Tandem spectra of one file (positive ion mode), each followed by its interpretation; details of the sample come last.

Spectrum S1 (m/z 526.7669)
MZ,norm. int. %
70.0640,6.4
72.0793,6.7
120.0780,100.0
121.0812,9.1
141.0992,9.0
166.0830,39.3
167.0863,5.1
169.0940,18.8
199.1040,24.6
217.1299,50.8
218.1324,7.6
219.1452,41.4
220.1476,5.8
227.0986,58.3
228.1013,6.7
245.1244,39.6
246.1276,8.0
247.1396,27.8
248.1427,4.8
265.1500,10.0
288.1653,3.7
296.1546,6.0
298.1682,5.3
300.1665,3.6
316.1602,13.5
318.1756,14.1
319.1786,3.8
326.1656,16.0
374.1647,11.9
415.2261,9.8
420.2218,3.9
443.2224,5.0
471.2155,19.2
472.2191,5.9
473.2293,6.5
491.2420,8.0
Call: Low-mass fragments fit 72.0793 C4H10N+, 70.0640 C4H8N+. It comes off at 266 s.

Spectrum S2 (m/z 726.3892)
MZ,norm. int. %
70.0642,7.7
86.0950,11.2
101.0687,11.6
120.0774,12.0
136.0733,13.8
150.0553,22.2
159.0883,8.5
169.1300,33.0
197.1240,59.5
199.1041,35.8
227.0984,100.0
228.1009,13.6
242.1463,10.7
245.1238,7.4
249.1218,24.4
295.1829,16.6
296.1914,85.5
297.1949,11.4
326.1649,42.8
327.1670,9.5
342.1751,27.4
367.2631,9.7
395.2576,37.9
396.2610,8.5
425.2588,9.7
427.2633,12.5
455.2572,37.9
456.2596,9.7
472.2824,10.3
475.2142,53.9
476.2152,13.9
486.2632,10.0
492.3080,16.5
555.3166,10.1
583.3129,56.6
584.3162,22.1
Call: Low-mass fragments fit 86.0950 C5H12N+, 70.0642 C4H8N+. It comes off at 269 s.

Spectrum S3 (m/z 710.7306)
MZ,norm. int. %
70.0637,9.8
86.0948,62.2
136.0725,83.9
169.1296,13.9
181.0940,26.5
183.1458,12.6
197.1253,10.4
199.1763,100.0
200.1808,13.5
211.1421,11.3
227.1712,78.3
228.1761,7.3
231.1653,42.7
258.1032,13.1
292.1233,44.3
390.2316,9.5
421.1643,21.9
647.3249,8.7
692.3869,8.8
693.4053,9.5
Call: Low-mass fragments fit 86.0948 C5H12N+, 70.0637 C4H8N+. Possible markers: 86.0948 (leucine or isoleucine immonium). It comes off at 278 s.

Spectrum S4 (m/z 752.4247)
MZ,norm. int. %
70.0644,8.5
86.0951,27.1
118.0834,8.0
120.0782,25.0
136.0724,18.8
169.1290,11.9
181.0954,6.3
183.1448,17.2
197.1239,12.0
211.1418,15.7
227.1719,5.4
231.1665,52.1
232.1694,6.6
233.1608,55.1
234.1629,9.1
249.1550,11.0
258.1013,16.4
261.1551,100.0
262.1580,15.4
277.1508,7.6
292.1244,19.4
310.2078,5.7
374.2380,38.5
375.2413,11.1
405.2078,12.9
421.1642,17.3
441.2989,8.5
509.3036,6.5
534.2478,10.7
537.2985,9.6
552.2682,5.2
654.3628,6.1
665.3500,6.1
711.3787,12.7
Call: Low-mass fragments fit 86.0951 C5H12N+, 70.0644 C4H8N+. Possible markers: 86.0951 (leucine or isoleucine immonium). It comes off at 290 s.

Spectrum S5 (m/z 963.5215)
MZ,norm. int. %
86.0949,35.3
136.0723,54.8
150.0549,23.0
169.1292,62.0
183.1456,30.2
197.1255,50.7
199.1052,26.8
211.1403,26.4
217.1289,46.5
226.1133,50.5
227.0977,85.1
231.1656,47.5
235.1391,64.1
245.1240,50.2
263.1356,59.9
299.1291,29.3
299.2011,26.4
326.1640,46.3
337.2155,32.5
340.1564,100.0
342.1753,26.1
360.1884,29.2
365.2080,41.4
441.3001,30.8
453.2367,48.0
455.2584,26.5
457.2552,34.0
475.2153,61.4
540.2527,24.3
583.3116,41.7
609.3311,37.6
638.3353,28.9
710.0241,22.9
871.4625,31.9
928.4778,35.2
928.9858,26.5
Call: Mass differences fit H2O + NH3 to 928.4778. Low-mass fragments fit 86.0949 C5H12N+. Possible markers: 86.0949 (leucine or isoleucine immonium). It comes off at 298 s.

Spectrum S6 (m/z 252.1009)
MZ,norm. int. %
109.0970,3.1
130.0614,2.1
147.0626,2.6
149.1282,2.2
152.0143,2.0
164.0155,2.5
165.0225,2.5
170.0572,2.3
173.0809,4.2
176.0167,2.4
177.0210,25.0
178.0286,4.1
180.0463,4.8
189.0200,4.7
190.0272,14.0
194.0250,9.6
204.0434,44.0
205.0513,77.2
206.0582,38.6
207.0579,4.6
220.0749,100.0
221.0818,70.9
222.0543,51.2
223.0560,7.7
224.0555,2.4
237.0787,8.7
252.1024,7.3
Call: Reads as metal adduct ion. (p = 0.63). It comes off at 302 s.

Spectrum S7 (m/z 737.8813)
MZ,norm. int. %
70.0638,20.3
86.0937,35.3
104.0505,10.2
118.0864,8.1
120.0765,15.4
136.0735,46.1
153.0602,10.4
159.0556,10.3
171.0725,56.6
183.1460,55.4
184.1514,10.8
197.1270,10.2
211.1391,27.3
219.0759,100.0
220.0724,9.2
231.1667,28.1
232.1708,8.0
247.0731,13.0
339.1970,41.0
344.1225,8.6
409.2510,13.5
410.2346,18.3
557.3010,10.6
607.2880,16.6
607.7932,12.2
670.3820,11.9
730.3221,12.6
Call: Low-mass fragments fit 118.0864 C5H12NO2+, 70.0638 C4H8N+. Possible markers: 70.0638 (proline immonium). It comes off at 308 s.

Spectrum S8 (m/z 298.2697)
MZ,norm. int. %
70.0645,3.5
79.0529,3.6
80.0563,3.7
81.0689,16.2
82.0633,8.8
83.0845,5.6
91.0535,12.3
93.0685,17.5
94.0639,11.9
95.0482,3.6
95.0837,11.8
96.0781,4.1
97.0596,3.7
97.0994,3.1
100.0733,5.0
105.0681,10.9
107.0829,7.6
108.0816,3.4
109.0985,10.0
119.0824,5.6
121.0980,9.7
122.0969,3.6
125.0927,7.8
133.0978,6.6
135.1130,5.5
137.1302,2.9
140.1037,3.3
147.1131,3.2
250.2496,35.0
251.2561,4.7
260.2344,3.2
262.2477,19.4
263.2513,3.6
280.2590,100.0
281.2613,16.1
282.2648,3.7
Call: Mass differences fit H2O to 280.2590, 2 H2O to 262.2477. Low-mass fragments fit 83.0845 C6H11+. It comes off at 353 s.

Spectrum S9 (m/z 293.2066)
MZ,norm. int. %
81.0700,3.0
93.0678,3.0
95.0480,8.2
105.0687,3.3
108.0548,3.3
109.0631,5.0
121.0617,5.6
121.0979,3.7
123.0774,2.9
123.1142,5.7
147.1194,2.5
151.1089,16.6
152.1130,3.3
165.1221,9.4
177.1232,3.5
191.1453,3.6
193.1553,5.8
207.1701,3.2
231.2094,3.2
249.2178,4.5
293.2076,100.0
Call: Low-mass fragments fit 165.1221 C6H17N2O3+, 81.0700 C6H9+. It comes off at 376 s.

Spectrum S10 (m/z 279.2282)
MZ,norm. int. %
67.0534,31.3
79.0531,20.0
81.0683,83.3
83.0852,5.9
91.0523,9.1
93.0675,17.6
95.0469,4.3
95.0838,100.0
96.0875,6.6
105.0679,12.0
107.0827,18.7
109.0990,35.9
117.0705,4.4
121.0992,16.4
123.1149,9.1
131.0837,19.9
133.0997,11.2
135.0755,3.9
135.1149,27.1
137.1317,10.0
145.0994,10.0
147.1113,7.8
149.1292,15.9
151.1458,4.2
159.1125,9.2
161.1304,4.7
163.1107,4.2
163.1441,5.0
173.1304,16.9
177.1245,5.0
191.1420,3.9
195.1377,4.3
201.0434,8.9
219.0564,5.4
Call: Low-mass fragments fit 147.1113 C6H15N2O2+, 83.0852 C6H11+. It comes off at 394 s.

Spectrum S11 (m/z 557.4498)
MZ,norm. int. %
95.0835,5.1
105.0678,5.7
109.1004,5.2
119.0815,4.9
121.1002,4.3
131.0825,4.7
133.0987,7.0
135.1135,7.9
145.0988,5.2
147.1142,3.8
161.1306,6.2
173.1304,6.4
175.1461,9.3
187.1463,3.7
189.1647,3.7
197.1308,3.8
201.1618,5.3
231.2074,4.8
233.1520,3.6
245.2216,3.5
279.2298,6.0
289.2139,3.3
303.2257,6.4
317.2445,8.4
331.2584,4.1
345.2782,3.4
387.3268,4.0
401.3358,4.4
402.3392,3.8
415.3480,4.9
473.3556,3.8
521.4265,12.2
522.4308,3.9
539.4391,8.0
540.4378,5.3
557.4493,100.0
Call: Mass differences fit H2O to 539.4391, 2 H2O to 521.4265. It comes off at 395 s.

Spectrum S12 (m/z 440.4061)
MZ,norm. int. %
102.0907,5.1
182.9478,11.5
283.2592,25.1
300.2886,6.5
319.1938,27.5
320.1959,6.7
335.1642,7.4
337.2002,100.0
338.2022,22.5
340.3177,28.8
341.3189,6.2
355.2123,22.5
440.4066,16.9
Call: Best ion formula, uncertain: C27H54NO3+. A better scan would help confirm this. Some main peaks are unassigned, so the spectrum may be mixed. It comes off at 452 s.

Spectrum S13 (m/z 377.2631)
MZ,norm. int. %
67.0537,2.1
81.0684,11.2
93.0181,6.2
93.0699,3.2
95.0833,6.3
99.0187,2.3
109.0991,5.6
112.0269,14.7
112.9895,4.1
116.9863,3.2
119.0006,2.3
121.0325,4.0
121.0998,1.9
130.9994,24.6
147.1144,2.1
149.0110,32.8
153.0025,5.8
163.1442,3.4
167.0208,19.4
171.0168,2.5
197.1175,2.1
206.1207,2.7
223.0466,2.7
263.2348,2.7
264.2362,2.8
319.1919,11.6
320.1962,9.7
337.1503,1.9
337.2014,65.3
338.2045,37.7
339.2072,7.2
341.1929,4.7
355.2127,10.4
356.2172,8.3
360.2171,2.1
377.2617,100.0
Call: Composition C21H38NaO4+; not identified further. This ion alone may not settle the call. Some main peaks are unassigned, so the spectrum may be mixed. It comes off at 453 s.

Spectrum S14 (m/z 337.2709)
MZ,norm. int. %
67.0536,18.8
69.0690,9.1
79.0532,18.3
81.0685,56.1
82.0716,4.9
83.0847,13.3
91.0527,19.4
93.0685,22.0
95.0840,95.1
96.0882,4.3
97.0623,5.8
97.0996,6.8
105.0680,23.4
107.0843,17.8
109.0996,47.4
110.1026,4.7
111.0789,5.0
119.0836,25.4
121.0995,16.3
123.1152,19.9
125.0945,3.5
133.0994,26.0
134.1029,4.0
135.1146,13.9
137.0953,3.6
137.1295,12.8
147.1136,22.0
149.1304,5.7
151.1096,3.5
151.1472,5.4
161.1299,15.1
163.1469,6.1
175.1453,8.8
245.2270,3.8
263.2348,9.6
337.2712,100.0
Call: A weak lead: MG 18:2, C21H38O4, [M+H-H2O]+. (p = 0.58). It comes off at 453 s.
Fragment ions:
- 67.0536 = C5H7+
- 69.0690 = C5H9+
- 79.0532 = C6H7+
- 81.0685 = C6H9+
- 83.0847 = C6H11+
- 91.0527 = C7H7+
- 93.0685 = C7H9+
- 95.0840 = C7H11+
- 97.0996 = C7H13+
- 107.0843 = C8H11+
- 109.0996 = C8H13+
- 111.0789 = C7H11O+
- 121.0995 = C9H13+
- 123.1152 = C9H15+
- 133.0994 = C10H13+
- 151.1472 = C11H19+
- 163.1469 = C12H19+
- 263.2348 = C18H31O+ (loss of C3H6O2)
- 337.2712 = C21H37O3+ (precursor)

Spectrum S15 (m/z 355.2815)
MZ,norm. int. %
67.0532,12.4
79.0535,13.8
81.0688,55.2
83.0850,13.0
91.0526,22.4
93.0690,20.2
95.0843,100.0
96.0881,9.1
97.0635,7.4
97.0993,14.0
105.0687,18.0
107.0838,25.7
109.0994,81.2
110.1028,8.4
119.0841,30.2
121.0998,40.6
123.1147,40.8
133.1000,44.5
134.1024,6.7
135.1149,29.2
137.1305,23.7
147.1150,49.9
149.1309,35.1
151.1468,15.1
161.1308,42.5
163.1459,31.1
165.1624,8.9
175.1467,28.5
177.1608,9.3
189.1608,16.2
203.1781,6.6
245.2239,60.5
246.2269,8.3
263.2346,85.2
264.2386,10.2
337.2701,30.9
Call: Likely formula C21H38O4 ([M+H]+, ion C21H39O4+). (p = 0.95). It comes off at 453 s.
Fragment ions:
- 67.0532 = C5H7+
- 79.0535 = C6H7+
- 81.0688 = C6H9+
- 83.0850 = C6H11+
- 91.0526 = C7H7+
- 93.0690 = C7H9+
- 95.0843 = C7H11+
- 97.0635 = C6H9O+
- 105.0687 = C8H9+
- 107.0838 = C8H11+
- 109.0994 = C8H13+
- 119.0841 = C9H11+
- 121.0998 = C9H13+
- 133.1000 = C10H13+
- 147.1150 = C11H15+
- 149.1309 = C11H17+
- 151.1468 = C11H19+
- 161.1308 = C12H17+
- 165.1624 = C12H21+
- 175.1467 = C13H19+
- 245.2239 = C18H29+
- 263.2346 = C18H31O+ (loss of C3H8O3)
- 337.2701 = C21H37O3+ (loss of H2O)

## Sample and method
Source: Mus musculus
Instrument: impact
Study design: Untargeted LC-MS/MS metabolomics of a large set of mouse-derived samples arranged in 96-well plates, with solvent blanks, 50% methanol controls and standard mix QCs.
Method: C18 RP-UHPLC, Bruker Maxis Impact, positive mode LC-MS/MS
